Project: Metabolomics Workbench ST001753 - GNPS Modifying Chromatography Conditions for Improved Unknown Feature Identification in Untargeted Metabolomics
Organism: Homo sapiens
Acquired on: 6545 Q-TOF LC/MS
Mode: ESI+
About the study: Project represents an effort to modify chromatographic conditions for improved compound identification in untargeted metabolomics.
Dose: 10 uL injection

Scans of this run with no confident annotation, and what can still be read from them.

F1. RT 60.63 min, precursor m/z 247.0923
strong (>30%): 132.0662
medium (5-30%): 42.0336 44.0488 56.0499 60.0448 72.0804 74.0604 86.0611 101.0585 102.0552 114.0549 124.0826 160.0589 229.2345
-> Ion C9H15N2O6+, likely [M+H]+ of C9H14N2O6; structure open. Class: Carboxylic acids and derivatives. This scan alone may not settle the call.
Peak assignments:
  42.0336 C2H4N+
  44.0488 C2H6N+
  56.0499 C3H6N+ (C6H9NO6 lost)
  60.0448 C2H6NO+ (C7H9NO5 lost)
  72.0804 C4H10N+ (C5H5NO6 lost)
  74.0604 C3H8NO+ (C6H7NO5 lost)
  102.0552 C4H8NO2+ (C5H7NO4 lost)
  114.0549 C5H8NO2+ (C4H7NO4 lost)
  132.0662 C5H10NO3+ (C4H5NO3 lost)
Possible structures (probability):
  O=C(O)CN(CO)CCN(CC(=O)O)CC(=O)O as [M+H-H2O]+ 0.15
  O=C(O)CN(CCN1COC(=O)C1)CC(=O)O as [M+H]+ (in silico) 0.10
  C=[N+](CCN(CC(=O)O)CC(=O)O)CC(=O)O as [M]+ 0.04
  other 0.71

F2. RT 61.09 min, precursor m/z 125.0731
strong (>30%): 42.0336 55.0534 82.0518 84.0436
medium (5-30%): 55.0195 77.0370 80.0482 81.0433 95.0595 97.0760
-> Formula: undetermined. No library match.

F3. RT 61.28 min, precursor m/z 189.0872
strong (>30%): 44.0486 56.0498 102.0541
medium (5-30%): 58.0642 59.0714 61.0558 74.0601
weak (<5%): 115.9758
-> Ion C7H13N2O4+, likely [M+H]+ of C7H12N2O4; structure open. Class: Carboxylic acids and derivatives.
Peak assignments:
  44.0486 C2H6N+ (C5H7NO4 lost)
  56.0498 C3H6N+ (C4H7NO4 lost)
  58.0642 C3H8N+ (C4H5NO4 lost)
  74.0601 C3H8NO+ (C4H5NO3 lost)
  102.0541 C4H8NO2+ (C3H5NO2 lost)
Possible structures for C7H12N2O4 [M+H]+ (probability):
  2-[3-(carboxymethyl)imidazolidin-1-yl]acetic acid, O=C(O)CN1CCN(CC(=O)O)C1 0.14
  other 0.86

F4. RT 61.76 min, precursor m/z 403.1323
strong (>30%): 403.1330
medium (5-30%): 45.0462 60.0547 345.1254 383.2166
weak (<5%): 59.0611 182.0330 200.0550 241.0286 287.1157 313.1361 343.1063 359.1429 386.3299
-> Likely EGTA, O=C(O)CN(CCOCCOCCN(CC(=O)O)CC(=O)O)CC(=O)O (C14H24N2O10, [M+Na]+).

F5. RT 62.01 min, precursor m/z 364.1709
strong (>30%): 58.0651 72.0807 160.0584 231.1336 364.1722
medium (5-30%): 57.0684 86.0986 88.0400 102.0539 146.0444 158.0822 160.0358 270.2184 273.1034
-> Best ion formula, uncertain: C14H26N3O8+. Class: Carboxylic acids and derivatives.
Peak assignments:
  58.0651 C3H8N+
  72.0807 C4H10N+
  88.0400 C3H6NO2+
  102.0539 C4H8NO2+
  146.0444 C5H8NO4+
  160.0358 C4H6N3O4+
  231.1336 C10H19N2O4+ (C4H7NO4 lost)
  364.1722 C14H26N3O8+ precursor
Possible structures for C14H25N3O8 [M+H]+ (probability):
  CN(C)CCN(CC(=O)O)CC(CC(=O)O)N(CC(=O)O)CC(=O)O 0.38
  CCN(CCN(CC(=O)O)CC(=O)O)CCN(CC(=O)O)CC(=O)O 0.18
  CCN(CCN(COC=O)COC=O)CCN(CC(=O)O)CC(=O)O 0.03
  other 0.41

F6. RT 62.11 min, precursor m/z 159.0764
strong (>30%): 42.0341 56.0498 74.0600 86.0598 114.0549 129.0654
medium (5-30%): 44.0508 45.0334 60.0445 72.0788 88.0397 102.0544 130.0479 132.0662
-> Ion C6H11N2O3+, likely [M+H]+ of C6H10N2O3; structure open.
Peak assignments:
  42.0341 C2H4N+ (C4H7NO3 lost)
  45.0334 C2H5O+ (C4H6N2O2 lost)
  56.0498 C3H6N+ (C3H5NO3 lost)
  60.0445 C2H6NO+ (C4H5NO2 lost)
  74.0600 C3H8NO+ (C3H3NO2 lost)
  86.0598 C4H8NO+ (C2H3NO2 lost)
  88.0397 C3H6NO2+ (C3H5NO lost)
  102.0544 C4H8NO2+ (C2H3NO lost)
  114.0549 C5H8NO2+ (CH3NO lost)
  129.0654 C5H9N2O2+ (CH2O lost)
  132.0662 C5H10NO3+ (HCN lost)

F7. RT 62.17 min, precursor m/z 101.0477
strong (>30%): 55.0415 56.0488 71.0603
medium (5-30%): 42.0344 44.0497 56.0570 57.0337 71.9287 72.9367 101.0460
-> Precursor loses CH2O2 to 55.0415. Low-mass fragments fit 57.0337 C3H5O+, 56.0488 C3H6N+, 44.0497 C2H6N+, 42.0344 C2H4N+. Formula: undetermined. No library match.

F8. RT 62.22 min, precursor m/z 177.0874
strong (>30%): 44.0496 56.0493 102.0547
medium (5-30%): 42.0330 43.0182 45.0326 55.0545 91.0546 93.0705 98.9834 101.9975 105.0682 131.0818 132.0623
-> Ion C6H13N2O4+, likely [M+H]+ of C6H12N2O4; structure open.
Peak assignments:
  42.0330 C2H4N+ (C4H9NO4 lost)
  43.0182 C2H3O+ (C4H10N2O3 lost)
  44.0496 C2H6N+ (C4H7NO4 lost)
  45.0326 C2H5O+ (C4H8N2O3 lost)
  55.0545 C4H7+ (C2H6N2O4 lost)
  56.0493 C3H6N+ (C3H7NO4 lost)
  102.0547 C4H8NO2+ (C2H5NO2 lost)
  131.0818 C5H11N2O2+ (CH2O2 lost)
Possible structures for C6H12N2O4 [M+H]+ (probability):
  Ethylenediaminediacetic acid, O=C(O)CNCCNCC(=O)O 0.17
  other 0.83

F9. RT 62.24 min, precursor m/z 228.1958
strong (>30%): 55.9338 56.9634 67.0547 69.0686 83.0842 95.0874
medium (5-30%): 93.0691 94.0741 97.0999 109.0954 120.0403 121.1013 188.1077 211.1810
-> Best ion formula, uncertain: C13H26NO2+.

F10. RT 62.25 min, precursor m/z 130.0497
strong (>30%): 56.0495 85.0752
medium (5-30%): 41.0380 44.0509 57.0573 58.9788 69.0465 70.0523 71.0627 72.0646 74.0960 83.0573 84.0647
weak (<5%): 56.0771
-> Composition C5H8NO3+; not identified further.

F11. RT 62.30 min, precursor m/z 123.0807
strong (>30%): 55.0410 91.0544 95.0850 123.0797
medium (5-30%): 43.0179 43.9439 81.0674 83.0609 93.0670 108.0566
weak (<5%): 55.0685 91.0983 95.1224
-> Precursor loses CO to 95.0850, CH4O to 91.0544. Low-mass fragments fit 95.0850 C7H11+, 91.0544 C7H7+, 83.0609 C4H7N2+, 43.0179 C2H3O+. Formula: undetermined. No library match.

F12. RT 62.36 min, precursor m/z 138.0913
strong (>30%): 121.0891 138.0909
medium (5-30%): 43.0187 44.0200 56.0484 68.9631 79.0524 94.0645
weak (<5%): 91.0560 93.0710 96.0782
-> Ion C8H12NO+, likely [M+H]+ of C8H11NO; structure open. This scan alone may not settle the call.
Peak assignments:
  43.0187 C2H3O+ (C6H9N lost)
  94.0645 C6H8N+ (C2H4O lost)
  121.0891 C8H11N+•
  138.0909 C8H12NO+ precursor
Possible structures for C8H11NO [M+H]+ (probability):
  CC1=CCC(C=NO)=CC1 0.10
  other 0.90

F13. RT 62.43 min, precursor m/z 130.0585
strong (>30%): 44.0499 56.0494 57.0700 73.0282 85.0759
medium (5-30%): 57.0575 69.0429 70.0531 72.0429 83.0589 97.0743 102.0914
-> Formula: undetermined. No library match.

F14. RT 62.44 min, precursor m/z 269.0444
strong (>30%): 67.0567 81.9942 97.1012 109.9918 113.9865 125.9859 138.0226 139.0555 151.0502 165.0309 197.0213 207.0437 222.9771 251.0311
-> Best ion formula, uncertain: C15H9O5+. This ion alone may not settle the call. Some main peaks are unassigned, so the spectrum may be mixed.

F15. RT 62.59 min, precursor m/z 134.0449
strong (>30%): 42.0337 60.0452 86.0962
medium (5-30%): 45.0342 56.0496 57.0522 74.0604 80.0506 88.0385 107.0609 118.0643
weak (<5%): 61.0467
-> Precursor loses CH2O2 to 88.0385, C2H2O3 to 60.0452. Low-mass fragments fit 74.0604 C3H8NO+, 56.0496 C3H6N+, 42.0337 C2H4N+. Formula: undetermined. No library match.

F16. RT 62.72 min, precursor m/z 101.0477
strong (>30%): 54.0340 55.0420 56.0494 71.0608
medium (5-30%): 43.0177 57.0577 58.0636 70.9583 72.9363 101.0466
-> Precursor loses CH2O2 to 55.0420. Low-mass fragments fit 56.0494 C3H6N+, 54.0340 C3H4N+, 43.0177 C2H3O+. Formula: undetermined. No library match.

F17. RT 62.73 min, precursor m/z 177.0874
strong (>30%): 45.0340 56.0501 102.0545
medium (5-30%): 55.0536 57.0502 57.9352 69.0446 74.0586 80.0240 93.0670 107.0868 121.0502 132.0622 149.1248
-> Ion C6H13N2O4+, likely [M+H]+ of C6H12N2O4; structure open. Class: Carboxylic acids and derivatives. This scan alone may not settle the call.
Peak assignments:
  45.0340 C2H5O+ (C4H8N2O3 lost)
  55.0536 C4H7+ (C2H6N2O4 lost)
  56.0501 C3H6N+ (C3H7NO4 lost)
  69.0446 C3H5N2+ (C3H8O4 lost)
  102.0545 C4H8NO2+ (C2H5NO2 lost)
  121.0502 C4H9O4+ (C2H4N2 lost)
Possible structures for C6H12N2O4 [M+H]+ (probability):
  Ethylenediaminediacetic acid, O=C(O)CNCCNCC(=O)O 0.19
  other 0.81

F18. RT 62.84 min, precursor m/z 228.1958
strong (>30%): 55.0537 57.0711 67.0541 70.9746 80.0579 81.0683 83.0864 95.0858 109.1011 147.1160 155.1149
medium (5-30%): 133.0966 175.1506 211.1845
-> Composition C13H26NO2+; not identified further. This scan alone may not settle the call.
Peak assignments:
  55.0537 C4H7+ (C9H19NO2 lost)
  67.0541 C5H7+ (C8H19NO2 lost)
  83.0864 C6H11+ (C7H15NO2 lost)
  95.0858 C7H11+ (C6H15NO2 lost)
  109.1011 C8H13+ (C5H13NO2 lost)
  147.1160 C11H15+ (C2H11NO2 lost)

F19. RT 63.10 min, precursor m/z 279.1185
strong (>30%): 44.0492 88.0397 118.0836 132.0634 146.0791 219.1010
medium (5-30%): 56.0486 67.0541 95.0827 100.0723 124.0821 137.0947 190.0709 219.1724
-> Composition C10H19N2O7+; not identified further.

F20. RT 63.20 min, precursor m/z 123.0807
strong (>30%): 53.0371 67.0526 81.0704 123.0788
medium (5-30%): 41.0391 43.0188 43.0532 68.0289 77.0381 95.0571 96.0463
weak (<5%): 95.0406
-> Best ion formula, uncertain: C8H11O+. The call may need more than this one scan.
Peak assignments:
  41.0391 C3H5+ (C5H6O lost)
  43.0188 C2H3O+ (C6H8 lost)
  43.0532 C3H7+ (C5H4O lost)
  77.0381 C6H5+ (C2H6O lost)
  81.0704 C6H9+ (C2H2O lost)
  123.0788 C8H11O+ precursor

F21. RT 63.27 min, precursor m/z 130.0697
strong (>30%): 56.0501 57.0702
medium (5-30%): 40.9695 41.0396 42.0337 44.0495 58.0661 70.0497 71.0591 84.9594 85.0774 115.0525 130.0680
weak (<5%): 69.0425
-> Low-mass fragments fit 57.0702 C4H9+, 44.0495 C2H6N+, 42.0337 C2H4N+. Formula: undetermined. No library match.

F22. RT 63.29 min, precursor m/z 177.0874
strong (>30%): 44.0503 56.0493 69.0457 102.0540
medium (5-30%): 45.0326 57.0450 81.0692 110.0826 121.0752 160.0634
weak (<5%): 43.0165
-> Low-mass fragments fit 81.0692 C6H9+, 57.0450 C2H5N2+, 56.0493 C3H6N+. Formula: undetermined. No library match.

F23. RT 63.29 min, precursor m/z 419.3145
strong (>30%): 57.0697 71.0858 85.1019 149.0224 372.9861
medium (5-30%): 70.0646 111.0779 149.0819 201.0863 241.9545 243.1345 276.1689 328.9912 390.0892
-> Low-mass fragments fit 149.0819 C7H9N4+, 71.0858 C5H11+, 70.0646 C4H8N+, 57.0697 C4H9+. Formula: undetermined. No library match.

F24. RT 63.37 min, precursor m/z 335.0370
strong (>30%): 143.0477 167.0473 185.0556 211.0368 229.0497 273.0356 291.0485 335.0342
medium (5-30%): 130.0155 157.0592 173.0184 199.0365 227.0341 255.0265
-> Precursor loses CO2 to 291.0485. Formula: undetermined. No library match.

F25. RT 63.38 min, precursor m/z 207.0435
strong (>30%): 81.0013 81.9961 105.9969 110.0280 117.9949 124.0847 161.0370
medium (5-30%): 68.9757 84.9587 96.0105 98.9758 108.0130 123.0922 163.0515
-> Precursor loses CH2O2 to 161.0370. Formula: undetermined. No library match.

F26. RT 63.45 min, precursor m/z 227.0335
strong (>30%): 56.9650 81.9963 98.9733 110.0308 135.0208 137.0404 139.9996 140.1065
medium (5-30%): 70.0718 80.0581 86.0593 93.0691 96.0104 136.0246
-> Low-mass fragments fit 86.0593 C4H8NO+. Formula: undetermined. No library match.

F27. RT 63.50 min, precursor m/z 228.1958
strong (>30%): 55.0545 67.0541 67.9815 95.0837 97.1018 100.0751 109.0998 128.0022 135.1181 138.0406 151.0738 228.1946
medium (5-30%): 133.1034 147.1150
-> Composition C13H26NO2+; not identified further. Some main peaks are unassigned, so the spectrum may be mixed.

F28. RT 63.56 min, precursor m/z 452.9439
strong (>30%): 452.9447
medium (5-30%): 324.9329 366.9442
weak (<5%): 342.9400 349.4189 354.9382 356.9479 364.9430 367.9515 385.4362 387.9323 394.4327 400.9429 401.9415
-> Reads as inorganic or metal-containing ion.

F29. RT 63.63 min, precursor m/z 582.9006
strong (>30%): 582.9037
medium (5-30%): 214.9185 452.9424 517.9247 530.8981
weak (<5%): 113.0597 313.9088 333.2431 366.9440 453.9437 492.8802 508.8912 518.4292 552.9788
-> Reads as inorganic or metal-containing ion.
